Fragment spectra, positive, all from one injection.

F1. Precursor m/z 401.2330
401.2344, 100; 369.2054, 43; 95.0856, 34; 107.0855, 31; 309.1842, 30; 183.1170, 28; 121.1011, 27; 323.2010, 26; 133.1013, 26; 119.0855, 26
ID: Tentative composition C24H33O5+. Confidence 0.89. Elutes at 10.5 min.
Annotated peaks: 95.0856 C7H11+ | 107.0855 C8H11+ | 119.0855 C9H11+ | 121.1011 C9H13+ | 133.1013 C10H13+ | 183.1170 C14H15+ | 309.1842 C21H25O2+ (C3H8O3 lost) | 323.2010 C22H27O2+ (C2H6O3 lost) | 369.2054 C23H29O4+ (CH4O lost) | 401.2344 C24H33O5+ precursor

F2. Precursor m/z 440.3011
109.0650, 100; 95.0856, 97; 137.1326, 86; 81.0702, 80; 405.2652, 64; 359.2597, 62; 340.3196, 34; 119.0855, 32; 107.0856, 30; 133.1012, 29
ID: Tentative composition C24H42NO6+. Confidence 0.81. Elutes at 10.6 min.
Annotated peaks: 81.0702 C6H9+ | 95.0856 C7H11+ | 107.0856 C8H11+ | 109.0650 C7H9O+ | 119.0855 C9H11+ | 133.1012 C10H13+ | 137.1326 C10H17+ | 340.3196 C21H42NO2+ (C3O4 lost) | 405.2652 C24H37O5+ (H2O + NH3 lost)

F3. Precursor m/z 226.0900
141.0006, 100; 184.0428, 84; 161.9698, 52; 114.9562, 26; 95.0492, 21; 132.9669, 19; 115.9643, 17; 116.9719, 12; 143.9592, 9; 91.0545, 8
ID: Tentative composition C11H16NO2S+. This spectrum alone may not be enough to confirm it. Confidence 0.83. Elutes at 10.7 min.
Annotated peaks: 91.0545 C7H7+ (C4H9NO2S lost) | 95.0492 C6H7O+ (C5H9NOS lost) | 141.0006 C6H5O2S+ (C5H11N lost) | 184.0428 C8H10NO2S+ (C3H6 lost)
Structure candidates for C11H15NO2S [M+H]+, most likely first: N-pent-4-en-2-ylbenzenesulfonamide, C=CCC(C)NS(=O)(=O)c1ccccc1 14% | other 86%

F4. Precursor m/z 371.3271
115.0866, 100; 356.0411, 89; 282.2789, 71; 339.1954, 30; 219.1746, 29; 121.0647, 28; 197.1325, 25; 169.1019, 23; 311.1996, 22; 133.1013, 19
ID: Small ions: 169.1019 C13H13+, 133.1013 C10H13+, 121.0647 C8H9O+, 115.0866 C5H11N2O+. Formula: undetermined. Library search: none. Elutes at 10.8 min.

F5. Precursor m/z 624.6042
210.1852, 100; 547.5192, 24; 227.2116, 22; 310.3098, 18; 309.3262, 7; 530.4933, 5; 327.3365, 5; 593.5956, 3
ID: Tentative formulas, best first: C38H78N3O3+ (93% of fragment height). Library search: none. Elutes at 11.7 min.

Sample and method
Source given for the study: environmental samples
Acquired on: Q Exactive
Preparation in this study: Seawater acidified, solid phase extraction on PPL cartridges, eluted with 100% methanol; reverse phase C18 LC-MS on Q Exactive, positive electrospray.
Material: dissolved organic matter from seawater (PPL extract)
Extract: solid phase extraction (PPL), methanol
Method: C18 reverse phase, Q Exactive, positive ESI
Title: Lab ETNP 2017 and 2018
